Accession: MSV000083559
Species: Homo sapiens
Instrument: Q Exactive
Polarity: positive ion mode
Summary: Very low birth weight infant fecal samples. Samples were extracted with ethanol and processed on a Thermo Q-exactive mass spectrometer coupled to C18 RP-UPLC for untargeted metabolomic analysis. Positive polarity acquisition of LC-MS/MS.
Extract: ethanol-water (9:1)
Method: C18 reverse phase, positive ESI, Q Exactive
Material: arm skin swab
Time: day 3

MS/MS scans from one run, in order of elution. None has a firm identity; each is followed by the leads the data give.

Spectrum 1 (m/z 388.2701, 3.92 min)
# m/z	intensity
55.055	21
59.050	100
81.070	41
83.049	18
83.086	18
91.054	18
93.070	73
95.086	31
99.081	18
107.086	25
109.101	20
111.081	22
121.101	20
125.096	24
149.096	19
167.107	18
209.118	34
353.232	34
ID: Likely formula C20H34O6 ([M+NH4]+, ion C20H38NO6+). Estimated probability 0.84.
Structure candidates for C20H34O6 [M+NH4]+, most likely first: C=C1CC(C)C(O)C(C)C(O)C(C)C(=O)OC(C)C(C)C(O)C(C)C1=O 0.11 | CCC1OC(=O)C(C)C(=O)C(C)C(O)C(C)CCC(=O)C(C)C(O)C1C 0.07 | not listed 0.82
Peak formulas, by exact mass: 353.232 = C20H33O5+ loss of H2O + NH3 | 209.118 = C12H17O3+ | 167.107 = C10H15O2+ | 149.096 = C10H13O+ | 111.081 = C7H11O+ | 109.101 = C8H13+ | 107.086 = C8H11+ | 99.081 = C6H11O+ | 95.086 = C7H11+ | 93.070 = C7H9+ | 91.054 = C7H7+ | 83.086 = C6H11+ | 83.049 = C5H7O+ | 81.070 = C6H9+ | 59.050 = C3H7O+ | 55.055 = C4H7+

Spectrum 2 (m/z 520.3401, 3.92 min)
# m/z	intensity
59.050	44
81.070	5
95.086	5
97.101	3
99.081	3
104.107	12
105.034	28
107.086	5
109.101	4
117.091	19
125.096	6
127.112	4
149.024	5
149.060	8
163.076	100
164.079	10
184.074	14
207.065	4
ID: Best ion formula, uncertain: C26H51NO7P+. Estimated probability 0.59.
Peak formulas, by exact mass: 207.065 = C11H11O4+ | 184.074 = C5H15NO4P+ | 163.076 = C10H11O2+ | 149.060 = C9H9O2+ | 149.024 = C8H5O3+ | 117.091 = C6H13O2+ | 109.101 = C8H13+ | 107.086 = C8H11+ | 105.034 = C7H5O+ | 104.107 = C5H14NO+ | 95.086 = C7H11+ | 81.070 = C6H9+ | 59.050 = C3H7O+

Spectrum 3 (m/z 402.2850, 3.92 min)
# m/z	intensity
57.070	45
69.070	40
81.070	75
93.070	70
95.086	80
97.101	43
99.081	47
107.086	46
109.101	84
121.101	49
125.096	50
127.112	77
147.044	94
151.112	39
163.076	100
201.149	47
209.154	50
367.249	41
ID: Likely formula C21H36O6 ([M+NH4]+, ion C21H40NO6+). Estimated probability 0.80.
Structure candidates for C21H36O6 [M+NH4]+, most likely first: CCC1OC(=O)C(C)C(=O)C(C)C(O)C(C)CC(C)C(=O)C(C)C(O)C1C 0.14 | CCCC1OC(=O)C(C)C(O)C(C)C(=O)C(C)CCC(=O)C(C)C(O)C1C 0.09 | not listed 0.77
Peak formulas, by exact mass: 367.249 = C21H35O5+ loss of H2O + NH3 | 209.154 = C13H21O2+ | 201.149 = C11H21O3+ | 163.076 = C10H11O2+ | 151.112 = C10H15O+ | 147.044 = C9H7O2+ | 127.112 = C8H15O+ | 109.101 = C8H13+ | 107.086 = C8H11+ | 99.081 = C6H11O+ | 97.101 = C7H13+ | 95.086 = C7H11+ | 93.070 = C7H9+ | 81.070 = C6H9+ | 69.070 = C5H9+ | 57.070 = C4H9+

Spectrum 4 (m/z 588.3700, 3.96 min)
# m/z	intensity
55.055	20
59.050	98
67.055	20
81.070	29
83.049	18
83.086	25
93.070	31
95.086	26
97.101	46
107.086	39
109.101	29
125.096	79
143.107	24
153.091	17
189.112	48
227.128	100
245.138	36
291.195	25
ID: Likely formula C30H50O10 ([M+NH4]+, ion C30H54NO10+). Estimated probability 0.86.
Peak formulas, by exact mass: 291.195 = C18H27O3+ | 245.138 = C12H21O5+ | 227.128 = C12H19O4+ | 189.112 = C9H17O4+ | 153.091 = C9H13O2+ | 143.107 = C8H15O2+ | 109.101 = C8H13+ | 107.086 = C8H11+ | 97.101 = C7H13+ | 95.086 = C7H11+ | 93.070 = C7H9+ | 83.086 = C6H11+ | 83.049 = C5H7O+ | 81.070 = C6H9+ | 67.055 = C5H7+ | 59.050 = C3H7O+ | 55.055 = C4H7+

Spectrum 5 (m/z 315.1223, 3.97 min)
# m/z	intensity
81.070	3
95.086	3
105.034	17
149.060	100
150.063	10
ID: Likely Diethylene glycol dibenzoate, O=C(OCCOCCOC(=O)c1ccccc1)c1ccccc1 (C18H18O5, [M+H]+). Estimated probability 0.84.
Structure candidates for C18H18O5 [M+H]+, most likely first: Diethylene glycol dibenzoate, O=C(OCCOCCOC(=O)c1ccccc1)c1ccccc1 0.84 | not listed 0.16
Peak formulas, by exact mass: 149.060 = C9H9O2+ (piece *CCOC(=O)c1ccccc1) | 105.034 = C7H5O+ benzoyl

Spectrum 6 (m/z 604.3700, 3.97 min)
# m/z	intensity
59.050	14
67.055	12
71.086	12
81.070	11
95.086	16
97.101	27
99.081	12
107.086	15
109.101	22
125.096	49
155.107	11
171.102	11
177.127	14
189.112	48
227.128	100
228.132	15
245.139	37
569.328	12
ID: Best ion formula, uncertain: C30H54NO11+.
Peak formulas, by exact mass: 569.328 = C30H49O10+ loss of H2O + NH3 | 245.139 = C12H21O5+ | 227.128 = C12H19O4+ | 189.112 = C9H17O4+ | 177.127 = C12H17O+ | 171.102 = C9H15O3+ | 155.107 = C9H15O2+ | 109.101 = C8H13+ | 107.086 = C8H11+ | 99.081 = C6H11O+ | 97.101 = C7H13+ | 95.086 = C7H11+ | 81.070 = C6H9+ | 71.086 = C5H11+ | 67.055 = C5H7+ | 59.050 = C3H7O+

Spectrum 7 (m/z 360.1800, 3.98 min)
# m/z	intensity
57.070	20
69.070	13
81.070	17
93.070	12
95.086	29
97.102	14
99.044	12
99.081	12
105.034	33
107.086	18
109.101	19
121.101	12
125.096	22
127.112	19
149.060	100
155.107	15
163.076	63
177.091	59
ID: Likely formula C20H22O5 ([M+NH4]+, ion C20H26NO5+). Estimated probability 0.85.
Structure candidates for C20H22O5 [M+NH4]+, most likely first: Di(propylene glycol) dibenzoate, CC(COCC(C)OC(=O)c1ccccc1)OC(=O)c1ccccc1 0.05 | O=C(CCc1ccccc1)OCCOCCOC(=O)c1ccccc1 (in silico) 0.05 | not listed 0.90
Peak formulas, by exact mass: 177.091 = C11H13O2+ | 163.076 = C10H11O2+ | 155.107 = C9H15O2+ | 149.060 = C9H9O2+ | 127.112 = C8H15O+ | 109.101 = C8H13+ | 107.086 = C8H11+ | 105.034 = C7H5O+ | 99.081 = C6H11O+ | 99.044 = C5H7O2+ | 97.102 = C7H13+ | 95.086 = C7H11+ | 93.070 = C7H9+ | 81.070 = C6H9+ | 69.070 = C5H9+ | 57.070 = C4H9+

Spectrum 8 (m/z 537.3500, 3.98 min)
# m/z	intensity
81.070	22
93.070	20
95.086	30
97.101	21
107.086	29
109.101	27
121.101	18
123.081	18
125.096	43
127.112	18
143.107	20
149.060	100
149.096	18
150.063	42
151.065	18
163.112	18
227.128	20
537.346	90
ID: Small ions: 109.101 C8H13+, 107.086 C8H11+, 97.101 C7H13+, 95.086 C7H11+, 93.070 C7H9+, 81.070 C6H9+.

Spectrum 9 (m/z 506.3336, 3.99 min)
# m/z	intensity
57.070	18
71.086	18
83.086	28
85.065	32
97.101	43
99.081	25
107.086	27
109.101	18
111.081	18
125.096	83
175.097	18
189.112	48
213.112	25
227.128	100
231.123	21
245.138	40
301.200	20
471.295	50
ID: Likely formula C25H44O9 ([M+NH4]+, ion C25H48NO9+). Estimated probability 0.73.
Peak formulas, by exact mass: 471.295 = C25H43O8+ loss of H2O + NH3 | 301.200 = C16H29O5+ | 245.138 = C12H21O5+ | 231.123 = C11H19O5+ | 227.128 = C12H19O4+ | 213.112 = C11H17O4+ | 189.112 = C9H17O4+ | 175.097 = C8H15O4+ | 111.081 = C7H11O+ | 109.101 = C8H13+ | 107.086 = C8H11+ | 99.081 = C6H11O+ | 97.101 = C7H13+ | 85.065 = C5H9O+ | 83.086 = C6H11+ | 71.086 = C5H11+ | 57.070 = C4H9+

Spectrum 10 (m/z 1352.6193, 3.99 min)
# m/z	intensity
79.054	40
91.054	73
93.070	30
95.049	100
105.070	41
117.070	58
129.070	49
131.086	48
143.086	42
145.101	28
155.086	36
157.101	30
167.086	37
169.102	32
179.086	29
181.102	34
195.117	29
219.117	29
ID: Small ions: 169.102 C13H13+, 157.101 C12H13+, 155.086 C12H11+, 145.101 C11H13+, 143.086 C11H11+, 131.086 C10H11+, 129.070 C10H9+, 117.070 C9H9+, 105.070 C8H9+, 93.070 C7H9+, 91.054 C7H7+, 79.054 C6H7+.

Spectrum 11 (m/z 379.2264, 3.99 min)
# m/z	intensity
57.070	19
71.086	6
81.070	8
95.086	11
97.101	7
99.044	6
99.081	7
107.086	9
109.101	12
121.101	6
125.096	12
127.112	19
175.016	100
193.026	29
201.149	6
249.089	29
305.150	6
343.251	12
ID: Mass differences fit HCl to 343.251. Small ions: 109.101 C8H13+, 107.086 C8H11+, 97.101 C7H13+, 95.086 C7H11+, 81.070 C6H9+, 71.086 C5H11+, 57.070 C4H9+.

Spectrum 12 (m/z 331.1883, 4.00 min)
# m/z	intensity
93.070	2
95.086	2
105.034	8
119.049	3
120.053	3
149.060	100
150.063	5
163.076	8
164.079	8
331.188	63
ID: Tentatively 2-(2-heptoxyethoxy)ethyl benzoate, CCCCCCCOCCOCCOC(=O)c1ccccc1 (C18H28O4, [M+Na]+). Estimated probability 0.57.
Structure candidates for C18H28O4 [M+Na]+, most likely first: 2-(2-heptoxyethoxy)ethyl benzoate, CCCCCCCOCCOCCOC(=O)c1ccccc1 0.57 | not listed 0.43
Peak formulas, by exact mass: 331.188 = precursor | 163.076 = C10H11O2+ | 149.060 = C9H9O2+ | 105.034 = C7H5O+

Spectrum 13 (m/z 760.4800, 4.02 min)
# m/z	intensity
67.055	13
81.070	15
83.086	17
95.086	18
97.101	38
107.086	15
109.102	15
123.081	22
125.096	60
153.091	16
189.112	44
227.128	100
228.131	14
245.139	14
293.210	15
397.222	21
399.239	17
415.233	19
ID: Best ion formula, uncertain: C39H70NO13+. A better scan would help confirm this. Estimated probability 0.68.
Peak formulas, by exact mass: 415.233 = C21H35O8+ | 399.239 = C21H35O7+ | 397.222 = C21H33O7+ | 293.210 = C18H29O3+ | 245.139 = C12H21O5+ | 227.128 = C12H19O4+ | 189.112 = C9H17O4+ | 153.091 = C9H13O2+ | 109.102 = C8H13+ | 107.086 = C8H11+ | 97.101 = C7H13+ | 95.086 = C7H11+ | 83.086 = C6H11+ | 81.070 = C6H9+ | 67.055 = C5H7+

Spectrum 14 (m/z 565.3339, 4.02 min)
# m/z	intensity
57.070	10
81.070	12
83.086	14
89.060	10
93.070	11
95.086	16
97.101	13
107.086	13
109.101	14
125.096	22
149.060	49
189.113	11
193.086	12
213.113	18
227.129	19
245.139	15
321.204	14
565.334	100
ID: Best ion formula, uncertain: C29H50NaO9+. Another ion of the same compound would help confirm this. Estimated probability 0.51.
Peak formulas, by exact mass: 565.334 = precursor | 321.204 = C17H30NaO4+ | 245.139 = C12H21O5+ | 227.129 = C12H19O4+ | 213.113 = C11H17O4+ | 193.086 = C11H13O3+ | 189.113 = C9H17O4+ | 149.060 = C9H9O2+ | 109.101 = C8H13+ | 107.086 = C8H11+ | 97.101 = C7H13+ | 95.086 = C7H11+ | 93.070 = C7H9+ | 89.060 = C4H9O2+ | 83.086 = C6H11+ | 81.070 = C6H9+ | 57.070 = C4H9+

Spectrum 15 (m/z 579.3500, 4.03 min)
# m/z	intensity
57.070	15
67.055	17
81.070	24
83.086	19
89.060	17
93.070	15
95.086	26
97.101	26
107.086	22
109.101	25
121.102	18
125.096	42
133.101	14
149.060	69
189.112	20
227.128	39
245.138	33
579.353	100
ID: Best ion formula, uncertain: C30H52NaO9+. Another ion of the same compound would help confirm this. Estimated probability 0.86.
Peak formulas, by exact mass: 579.353 = precursor | 245.138 = C12H21O5+ | 227.128 = C12H19O4+ | 189.112 = C9H17O4+ | 149.060 = C9H9O2+ | 133.101 = C10H13+ | 109.101 = C8H13+ | 107.086 = C8H11+ | 97.101 = C7H13+ | 95.086 = C7H11+ | 93.070 = C7H9+ | 89.060 = C4H9O2+ | 83.086 = C6H11+ | 81.070 = C6H9+ | 67.055 = C5H7+ | 57.070 = C4H9+

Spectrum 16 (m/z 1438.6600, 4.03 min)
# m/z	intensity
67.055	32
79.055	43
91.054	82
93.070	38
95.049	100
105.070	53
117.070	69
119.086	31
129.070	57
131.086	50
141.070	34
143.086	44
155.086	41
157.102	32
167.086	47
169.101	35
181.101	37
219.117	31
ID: Small ions: 169.101 C13H13+, 157.102 C12H13+, 155.086 C12H11+, 143.086 C11H11+, 141.070 C11H9+, 131.086 C10H11+, 129.070 C10H9+, 119.086 C9H11+, 117.070 C9H9+, 105.070 C8H9+, 93.070 C7H9+, 91.054 C7H7+, 79.055 C6H7+, 67.055 C5H7+.

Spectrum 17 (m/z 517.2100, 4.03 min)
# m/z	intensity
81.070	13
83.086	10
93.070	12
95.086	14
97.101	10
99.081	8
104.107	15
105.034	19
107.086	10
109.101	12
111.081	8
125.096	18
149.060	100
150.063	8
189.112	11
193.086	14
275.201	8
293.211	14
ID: Best ion formula, uncertain: C27H33O10+. Estimated probability 0.64.
Structure candidates for C27H32O10 [M+H]+, most likely first: O=C(CCCC(=O)OCCOCCOC(=O)c1ccccc1)OCCOCCOC(=O)c1ccccc1 (in silico) 0.11 | not listed 0.89
Peak formulas, by exact mass: 275.201 = C18H27O2+ | 193.086 = C11H13O3+ | 189.112 = C9H17O4+ | 149.060 = C9H9O2+ | 111.081 = C7H11O+ | 109.101 = C8H13+ | 107.086 = C8H11+ | 105.034 = C7H5O+ | 99.081 = C6H11O+ | 97.101 = C7H13+ | 95.086 = C7H11+ | 93.070 = C7H9+ | 83.086 = C6H11+ | 81.070 = C6H9+

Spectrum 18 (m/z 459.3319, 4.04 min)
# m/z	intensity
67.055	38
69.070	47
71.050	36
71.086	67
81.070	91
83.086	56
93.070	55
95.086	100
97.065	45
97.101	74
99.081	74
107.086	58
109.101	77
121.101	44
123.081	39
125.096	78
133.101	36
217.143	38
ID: Tentative formulas, best first: C25H47O7+ 0.58. If right, neutral C25H46O7, [M+H]+. If C25H47O7+: fragments: 217.143 C11H21O4+, 133.101 C10H13+, 109.101 C8H13+, 107.086 C8H11+, 99.081 C6H11O+, 97.101 C7H13+, 97.065 C6H9O+, 95.086 C7H11+, 93.070 C7H9+, 83.086 C6H11+, 81.070 C6H9+, 71.086 C5H11+, 71.050 C4H7O+, 69.070 C5H9+, 67.055 C5H7+.

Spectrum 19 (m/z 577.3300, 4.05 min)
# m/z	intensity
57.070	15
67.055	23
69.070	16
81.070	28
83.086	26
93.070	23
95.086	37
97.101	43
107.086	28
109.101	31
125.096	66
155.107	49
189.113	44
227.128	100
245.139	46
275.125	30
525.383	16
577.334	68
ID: Best ion formula, uncertain: C30H50NaO9+. A better scan would help confirm this. Estimated probability 0.62.
Peak formulas, by exact mass: 577.334 = precursor | 275.125 = C14H20NaO4+ | 245.139 = C12H21O5+ | 227.128 = C12H19O4+ | 189.113 = C9H17O4+ | 155.107 = C9H15O2+ | 109.101 = C8H13+ | 107.086 = C8H11+ | 97.101 = C7H13+ | 95.086 = C7H11+ | 93.070 = C7H9+ | 83.086 = C6H11+ | 81.070 = C6H9+ | 69.070 = C5H9+ | 67.055 = C5H7+ | 57.070 = C4H9+

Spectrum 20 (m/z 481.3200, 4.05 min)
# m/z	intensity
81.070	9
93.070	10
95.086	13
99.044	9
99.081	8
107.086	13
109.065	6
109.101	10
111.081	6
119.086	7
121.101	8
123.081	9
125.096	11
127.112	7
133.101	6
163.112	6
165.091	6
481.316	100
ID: Best ion formula, uncertain: C27H45O7+. A better scan would help confirm this. Estimated probability 0.74.
Peak formulas, by exact mass: 481.316 = precursor | 165.091 = C10H13O2+ | 163.112 = C11H15O+ | 133.101 = C10H13+ | 127.112 = C8H15O+ | 119.086 = C9H11+ | 111.081 = C7H11O+ | 109.101 = C8H13+ | 109.065 = C7H9O+ | 107.086 = C8H11+ | 99.081 = C6H11O+ | 99.044 = C5H7O2+ | 95.086 = C7H11+ | 93.070 = C7H9+ | 81.070 = C6H9+

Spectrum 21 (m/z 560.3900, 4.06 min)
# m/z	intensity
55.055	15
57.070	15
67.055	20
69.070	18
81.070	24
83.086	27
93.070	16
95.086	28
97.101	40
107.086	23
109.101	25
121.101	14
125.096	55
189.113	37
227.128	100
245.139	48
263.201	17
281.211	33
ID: Small ions: 109.101 C8H13+, 107.086 C8H11+, 97.101 C7H13+, 95.086 C7H11+, 93.070 C7H9+, 83.086 C6H11+, 81.070 C6H9+, 69.070 C5H9+, 67.055 C5H7+, 57.070 C4H9+, 55.055 C4H7+. Tentative formulas, best first: C28H54N3O8+ 0.09.

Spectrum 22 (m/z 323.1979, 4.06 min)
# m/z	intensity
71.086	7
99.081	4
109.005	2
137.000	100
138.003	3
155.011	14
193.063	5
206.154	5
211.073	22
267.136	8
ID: Likely butyl 3-dibutoxyphosphorylpropanoate, CCCCOC(=O)CCP(=O)(OCCCC)OCCCC (C15H31O5P, [M+H]+). Class: Organic phosphonic acids and derivatives. Estimated probability 0.72.
Structure candidates for C15H31O5P [M+H]+, most likely first: butyl 3-dibutoxyphosphorylpropanoate, CCCCOC(=O)CCP(=O)(OCCCC)OCCCC 0.72 | not listed 0.28
Peak formulas, by exact mass: 267.136 = C11H24O5P+ loss of C4H8 | 211.073 = C7H16O5P+ | 193.063 = C7H14O4P+ | 155.011 = C3H8O5P+ | 137.000 = C3H6O4P+ | 99.081 = C6H11O+ | 71.086 = C5H11+

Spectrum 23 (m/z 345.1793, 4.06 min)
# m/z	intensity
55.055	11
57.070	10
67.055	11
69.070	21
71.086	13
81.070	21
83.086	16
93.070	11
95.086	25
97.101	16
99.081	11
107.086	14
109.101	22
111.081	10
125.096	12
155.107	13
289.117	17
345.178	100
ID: Mass differences fit C4H8 to 289.117. Small ions: 109.101 C8H13+, 107.086 C8H11+, 97.101 C7H13+, 95.086 C7H11+, 93.070 C7H9+, 83.086 C6H11+, 81.070 C6H9+, 71.086 C5H11+, 69.070 C5H9+, 67.055 C5H7+, 57.070 C4H9+, 55.055 C4H7+. Tentative formulas, best first: C19H25N2O4+ 0.10.

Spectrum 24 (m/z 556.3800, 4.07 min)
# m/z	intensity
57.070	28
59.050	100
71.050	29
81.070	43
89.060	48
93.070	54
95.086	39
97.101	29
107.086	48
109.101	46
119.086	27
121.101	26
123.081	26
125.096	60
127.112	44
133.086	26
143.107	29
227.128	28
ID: Best ion formula, uncertain: C30H54NO8+. Another ion of the same compound would help confirm this. Estimated probability 0.56.
Peak formulas, by exact mass: 227.128 = C12H19O4+ | 143.107 = C8H15O2+ | 127.112 = C8H15O+ | 119.086 = C9H11+ | 109.101 = C8H13+ | 107.086 = C8H11+ | 97.101 = C7H13+ | 95.086 = C7H11+ | 93.070 = C7H9+ | 81.070 = C6H9+ | 71.050 = C4H7O+ | 59.050 = C3H7O+ | 57.070 = C4H9+

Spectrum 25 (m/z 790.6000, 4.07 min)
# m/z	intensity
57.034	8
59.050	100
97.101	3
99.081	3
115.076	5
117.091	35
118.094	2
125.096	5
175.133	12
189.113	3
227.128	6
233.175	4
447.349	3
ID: Small ions: 59.050 C3H7O+, 57.034 C3H5O+.
